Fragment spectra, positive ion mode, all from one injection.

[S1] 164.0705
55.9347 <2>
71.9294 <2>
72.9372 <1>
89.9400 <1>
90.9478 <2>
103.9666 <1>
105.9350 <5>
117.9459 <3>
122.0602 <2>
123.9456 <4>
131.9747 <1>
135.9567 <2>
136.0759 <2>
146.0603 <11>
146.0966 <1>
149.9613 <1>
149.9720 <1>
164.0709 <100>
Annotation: C9H10NO2+; most likely C9H9NO2 as [M+H]+. No structure assigned. tR 532 s.

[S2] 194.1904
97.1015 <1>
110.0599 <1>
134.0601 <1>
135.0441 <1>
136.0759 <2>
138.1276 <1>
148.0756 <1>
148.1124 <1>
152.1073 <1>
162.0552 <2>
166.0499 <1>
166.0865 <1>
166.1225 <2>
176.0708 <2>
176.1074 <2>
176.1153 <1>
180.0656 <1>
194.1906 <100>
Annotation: Tentative composition C13H24N+. tR 670 s.

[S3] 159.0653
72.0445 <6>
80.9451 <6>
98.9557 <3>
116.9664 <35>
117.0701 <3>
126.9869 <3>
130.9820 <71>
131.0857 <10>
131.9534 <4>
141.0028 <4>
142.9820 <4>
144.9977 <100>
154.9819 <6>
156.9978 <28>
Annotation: Tentative composition C7H11O4+. The call may need more than this one scan. tR 568 s.

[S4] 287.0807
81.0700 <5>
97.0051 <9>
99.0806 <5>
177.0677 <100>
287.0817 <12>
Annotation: Likely CCC1(COP(C)(=O)OC)COP(C)(=O)OC1 (C9H20O6P2, [M+H]+). Likely class: Organooxygen compounds. tR 666 s.
Candidates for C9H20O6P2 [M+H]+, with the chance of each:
  78% CCC1(COP(C)(=O)OC)COP(C)(=O)OC1
  22% something else
Peaks:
  81.0700: C6H9+
  97.0051: CH6O3P+
  99.0806: C6H11O+
  177.0677: C7H14O3P+ (*CC1(CC)COP(C)(=O)OC1)
  287.0817: precursor

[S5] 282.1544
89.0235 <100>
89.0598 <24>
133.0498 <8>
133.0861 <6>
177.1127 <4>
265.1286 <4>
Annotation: Tentatively 1,3,6,9,12,15-hexaoxacycloheptadecan-2-one, O=C1OCCOCCOCCOCCOCCO1 (C11H20O7, [M+NH4]+). tR 665 s.
Candidates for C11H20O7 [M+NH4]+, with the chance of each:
  50% 1,3,6,9,12,15-hexaoxacycloheptadecan-2-one, O=C1OCCOCCOCCOCCOCCO1
  50% something else
Peaks:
  89.0235: C3H5O3+
  89.0598: C4H9O2+
  133.0498: C5H9O4+
  133.0861: C6H13O3+

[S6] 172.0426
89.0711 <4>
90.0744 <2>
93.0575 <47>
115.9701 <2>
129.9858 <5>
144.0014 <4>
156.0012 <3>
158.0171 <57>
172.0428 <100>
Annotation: C7H10NO2S+; most likely C7H9NO2S as [M+H]+. No structure assigned. tR 720 s.

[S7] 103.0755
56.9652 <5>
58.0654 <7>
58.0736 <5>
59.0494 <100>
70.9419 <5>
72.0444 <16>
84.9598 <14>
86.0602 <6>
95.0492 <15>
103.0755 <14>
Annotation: Tentative composition C5H11O2+. The call may need more than this one scan. tR 529 s.
Peaks:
  59.0494: C3H7O+ (C2H4O lost)
  103.0755: precursor

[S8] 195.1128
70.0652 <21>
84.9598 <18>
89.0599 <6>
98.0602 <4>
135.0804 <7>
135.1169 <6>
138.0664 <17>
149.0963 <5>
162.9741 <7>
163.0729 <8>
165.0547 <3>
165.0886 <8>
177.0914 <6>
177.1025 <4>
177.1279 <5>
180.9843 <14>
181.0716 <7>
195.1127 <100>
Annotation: Tentative composition C10H15N2O2+. tR 544 s.

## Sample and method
Mass spectrometer: Q Exactive HF
Method: LC-HRMS Q Exactive HF, positive mode
Setting: river, Luxembourg monitoring
Extract: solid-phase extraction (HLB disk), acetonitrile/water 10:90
Material: river surface water
Title: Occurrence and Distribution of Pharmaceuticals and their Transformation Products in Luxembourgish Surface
